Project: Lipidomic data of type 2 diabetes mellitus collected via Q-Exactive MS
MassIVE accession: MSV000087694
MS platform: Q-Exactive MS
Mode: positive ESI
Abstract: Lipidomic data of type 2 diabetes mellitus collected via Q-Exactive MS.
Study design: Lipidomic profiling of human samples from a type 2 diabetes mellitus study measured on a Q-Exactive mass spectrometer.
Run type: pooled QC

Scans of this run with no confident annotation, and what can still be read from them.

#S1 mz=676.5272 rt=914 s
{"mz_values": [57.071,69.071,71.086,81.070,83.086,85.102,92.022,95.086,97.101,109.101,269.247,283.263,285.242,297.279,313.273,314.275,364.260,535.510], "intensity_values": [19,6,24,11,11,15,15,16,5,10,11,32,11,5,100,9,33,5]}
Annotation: Ion formula C37H75NO7P+; adduct and structure open.

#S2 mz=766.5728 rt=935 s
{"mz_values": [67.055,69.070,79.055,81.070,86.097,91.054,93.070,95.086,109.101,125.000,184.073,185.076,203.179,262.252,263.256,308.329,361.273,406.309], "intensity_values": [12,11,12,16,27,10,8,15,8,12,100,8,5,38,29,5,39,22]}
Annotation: Best ion formula, uncertain: C44H81NO7P+. Likely class: Glycerophospholipids. (p = 0.89).
Peaks: 67.055 C5H7+ | 69.070 C5H9+ | 79.055 C6H7+ | 81.070 C6H9+ | 86.097 C5H12N+ | 91.054 C7H7+ | 93.070 C7H9+ | 95.086 C7H11+ | 109.101 C8H13+ | 125.000 C2H6O4P+ | 184.073 C5H15NO4P+ | 203.179 C15H23+ | 406.309 C21H45NO4P+

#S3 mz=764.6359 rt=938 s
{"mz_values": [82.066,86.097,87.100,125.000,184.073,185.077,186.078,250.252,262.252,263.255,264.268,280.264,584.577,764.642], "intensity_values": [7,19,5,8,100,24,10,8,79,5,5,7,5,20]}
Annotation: By mass alone: 86.097 C5H12N+, 82.066 C5H8N+.

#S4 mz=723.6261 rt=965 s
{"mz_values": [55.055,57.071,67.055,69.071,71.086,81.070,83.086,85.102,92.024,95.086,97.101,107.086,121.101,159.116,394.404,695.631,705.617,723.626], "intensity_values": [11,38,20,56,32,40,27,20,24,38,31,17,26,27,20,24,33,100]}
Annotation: Losses from the precursor: H2O to 705.617. By mass alone: 121.101 C9H13+, 107.086 C8H11+, 97.101 C7H13+, 95.086 C7H11+, 85.102 C6H13+, 83.086 C6H11+, 81.070 C6H9+, 71.086 C5H11+, 69.071 C5H9+, 67.055 C5H7+.

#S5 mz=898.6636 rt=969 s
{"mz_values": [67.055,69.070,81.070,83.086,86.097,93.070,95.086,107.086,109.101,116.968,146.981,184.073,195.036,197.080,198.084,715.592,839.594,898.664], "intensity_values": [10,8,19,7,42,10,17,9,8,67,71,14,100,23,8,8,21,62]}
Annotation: Probably PC O-44:6, C52H94NO7P, as [M+Na]+. This ion alone may not settle the call. (p = 0.81).
Peaks: 67.055 C5H7+ | 69.070 C5H9+ | 81.070 C6H9+ | 83.086 C6H11+ | 86.097 C5H12N+ | 93.070 C7H9+ | 95.086 C7H11+ | 107.086 C8H11+ | 109.101 C8H13+ | 146.981 C2H5NaO4P+ | 197.080 C10H13O4+ | 839.594 C49H85NaO7P+ (loss of C3H9N) | 898.664 C52H94NNaO7P+ (precursor)

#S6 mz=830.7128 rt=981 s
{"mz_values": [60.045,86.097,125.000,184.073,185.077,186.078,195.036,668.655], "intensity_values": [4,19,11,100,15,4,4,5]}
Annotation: Best ion formula, uncertain: C47H97N3O6P+. This ion alone may not settle the call. (p = 0.67).
Peaks: 60.045 C2H6NO+ | 86.097 C5H12N+ | 125.000 C2H6O4P+

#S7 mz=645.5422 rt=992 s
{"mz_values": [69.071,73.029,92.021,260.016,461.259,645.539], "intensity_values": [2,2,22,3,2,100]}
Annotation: By mass alone: 73.029 C3H5O2+, 69.071 C5H9+.

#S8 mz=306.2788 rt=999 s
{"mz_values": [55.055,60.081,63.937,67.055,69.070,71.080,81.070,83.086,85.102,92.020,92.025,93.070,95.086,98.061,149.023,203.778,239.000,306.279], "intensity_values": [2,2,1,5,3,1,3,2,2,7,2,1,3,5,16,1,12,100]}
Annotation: Best ion formula, uncertain: C20H36NO+. Possibly formed in the source.

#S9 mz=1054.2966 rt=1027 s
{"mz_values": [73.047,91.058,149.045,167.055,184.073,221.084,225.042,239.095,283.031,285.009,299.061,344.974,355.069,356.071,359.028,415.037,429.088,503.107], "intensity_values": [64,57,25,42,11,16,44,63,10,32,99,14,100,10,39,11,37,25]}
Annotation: Reads as siloxane background ion. (p = 0.95)

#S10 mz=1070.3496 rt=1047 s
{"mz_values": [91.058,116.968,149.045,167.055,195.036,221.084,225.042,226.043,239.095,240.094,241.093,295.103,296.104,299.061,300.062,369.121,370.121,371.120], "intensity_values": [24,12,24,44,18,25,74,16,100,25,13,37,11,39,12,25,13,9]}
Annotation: Reads as siloxane background ion. (p = 0.95)

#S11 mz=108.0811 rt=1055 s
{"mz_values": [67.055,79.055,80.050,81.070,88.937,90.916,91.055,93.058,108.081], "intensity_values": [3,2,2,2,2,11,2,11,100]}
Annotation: Ion C7H10N+, likely [M+H]+ of C7H9N; structure open. (p = 0.89).
Structure candidates for C7H9N [M+H]+, most likely first: N-Methylaniline, CNc1ccccc1 (30%) | 2,4-Lutidine, Cc1ccnc(C)c1 (7%) | 3-ethylpyridine, CCc1cccnc1 (5%) | not listed (58%)
Peaks: 67.055 C5H7+ (loss of C2H3N) | 79.055 C6H7+ (loss of CH3N) | 80.050 C5H6N+ (loss of C2H4) | 81.070 C6H9+ (loss of HCN) | 91.055 C7H7+ (loss of NH3) | 93.058 C6H7N+• | 108.081 C7H10N+ (precursor)

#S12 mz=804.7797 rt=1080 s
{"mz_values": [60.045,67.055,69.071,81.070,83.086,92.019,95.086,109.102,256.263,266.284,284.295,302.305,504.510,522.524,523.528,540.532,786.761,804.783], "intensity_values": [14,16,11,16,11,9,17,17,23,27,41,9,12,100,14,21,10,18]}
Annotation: By mass alone: 109.102 C8H13+, 95.086 C7H11+, 83.086 C6H11+, 81.070 C6H9+, 69.071 C5H9+, 67.055 C5H7+, 60.045 C2H6NO+.

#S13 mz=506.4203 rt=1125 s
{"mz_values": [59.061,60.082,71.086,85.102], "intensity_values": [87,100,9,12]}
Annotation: Best ion formula, uncertain: C31H56NO4+. This spectrum alone may not be enough to confirm it. (p = 0.64).
Peaks: 71.086 C5H11+ | 85.102 C6H13+

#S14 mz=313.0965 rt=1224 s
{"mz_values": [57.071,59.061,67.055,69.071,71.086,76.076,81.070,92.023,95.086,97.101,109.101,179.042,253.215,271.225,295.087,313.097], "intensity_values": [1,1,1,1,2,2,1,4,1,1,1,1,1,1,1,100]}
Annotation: Losses from the precursor: H2O to 295.087. By mass alone: 109.101 C8H13+, 97.101 C7H13+, 95.086 C7H11+, 81.070 C6H9+, 76.076 C3H10NO+, 71.086 C5H11+, 69.071 C5H9+, 67.055 C5H7+, 57.071 C4H9+.

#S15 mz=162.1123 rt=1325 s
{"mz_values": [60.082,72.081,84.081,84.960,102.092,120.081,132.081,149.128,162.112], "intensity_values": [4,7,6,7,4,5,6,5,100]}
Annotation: Ion formula C7H16NO3+; adduct and structure open.

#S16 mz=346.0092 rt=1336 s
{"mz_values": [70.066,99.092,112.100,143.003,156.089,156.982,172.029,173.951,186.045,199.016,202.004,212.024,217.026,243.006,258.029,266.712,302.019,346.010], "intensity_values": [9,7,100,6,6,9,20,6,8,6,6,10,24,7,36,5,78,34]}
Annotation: By mass alone: 99.092 C5H11N2+, 70.066 C4H8N+.

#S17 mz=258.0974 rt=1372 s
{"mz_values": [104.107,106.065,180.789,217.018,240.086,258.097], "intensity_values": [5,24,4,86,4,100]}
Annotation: By mass alone: 106.065 C7H8N+, 104.107 C5H14NO+.

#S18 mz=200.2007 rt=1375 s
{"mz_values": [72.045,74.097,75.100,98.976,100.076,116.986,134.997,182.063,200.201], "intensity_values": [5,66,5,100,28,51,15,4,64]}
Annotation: Ion C12H26NO+, likely [M+H]+ of C12H25NO; structure open.

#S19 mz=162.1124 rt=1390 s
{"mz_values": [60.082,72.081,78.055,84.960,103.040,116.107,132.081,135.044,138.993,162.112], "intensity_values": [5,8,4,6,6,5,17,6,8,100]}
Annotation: Ion formula C7H16NO3+; adduct and structure open.

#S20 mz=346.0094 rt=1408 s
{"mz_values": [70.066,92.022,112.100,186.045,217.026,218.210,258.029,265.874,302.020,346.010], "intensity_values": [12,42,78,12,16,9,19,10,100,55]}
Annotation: Losses from the precursor: CO2 to 302.020. By mass alone: 70.066 C4H8N+.

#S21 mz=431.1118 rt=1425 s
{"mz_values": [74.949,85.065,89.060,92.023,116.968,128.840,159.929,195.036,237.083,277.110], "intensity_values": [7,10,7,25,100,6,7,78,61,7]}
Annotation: By mass alone: 89.060 C4H9O2+, 85.065 C5H9O+.

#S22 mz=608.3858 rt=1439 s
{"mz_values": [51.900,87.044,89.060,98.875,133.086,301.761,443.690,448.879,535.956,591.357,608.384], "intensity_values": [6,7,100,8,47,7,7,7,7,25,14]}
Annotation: Likely HO-PEG13-OH, OCCOCCOCCOCCOCCOCCOCCOCCOCCOCCOCCOCCOCCO (C26H54O14, [M+NH4]+). Likely class: Organooxygen compounds. A better scan would help confirm this. (p = 0.72).
Structure candidates for C26H54O14 [M+NH4]+, most likely first: HO-PEG13-OH, OCCOCCOCCOCCOCCOCCOCCOCCOCCOCCOCCOCCOCCO (72%) | not listed (28%)
Peaks: 87.044 C4H7O2+ | 89.060 C4H9O2+ (piece *CCOCCO) | 133.086 C6H13O3+ (piece *CCOCCOCCO) | 608.384 C26H58NO14+ (precursor)

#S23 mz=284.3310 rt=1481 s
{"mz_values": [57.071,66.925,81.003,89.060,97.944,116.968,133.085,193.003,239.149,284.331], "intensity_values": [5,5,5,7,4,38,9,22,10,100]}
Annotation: Best ion formula, uncertain: C19H42N+. This spectrum alone may not be enough to confirm it.

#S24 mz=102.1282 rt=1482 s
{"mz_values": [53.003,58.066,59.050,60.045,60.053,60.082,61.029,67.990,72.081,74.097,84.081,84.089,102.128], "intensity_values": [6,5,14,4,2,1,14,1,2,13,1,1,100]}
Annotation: Losses from the precursor: C2H4 to 74.097. By mass alone: 74.097 C4H12N+, 72.081 C4H10N+.

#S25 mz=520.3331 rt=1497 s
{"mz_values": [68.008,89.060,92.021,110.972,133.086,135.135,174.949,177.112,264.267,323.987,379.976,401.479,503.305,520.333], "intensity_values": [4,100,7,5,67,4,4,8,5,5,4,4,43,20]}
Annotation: [M+NH4]+ of C22H46O12; best candidate, uncertain: undecaethylene glycol, OCCOCCOCCOCCOCCOCCOCCOCCOCCOCCOCCO. Likely class: Organooxygen compounds. (p = 0.61).
Structure candidates for C22H46O12 [M+NH4]+, most likely first: undecaethylene glycol, OCCOCCOCCOCCOCCOCCOCCOCCOCCOCCOCCO (61%) | not listed (39%)
Peaks: 89.060 C4H9O2+ | 133.086 C6H13O3+ | 177.112 C8H17O4+ | 520.333 C22H50NO12+ (precursor)
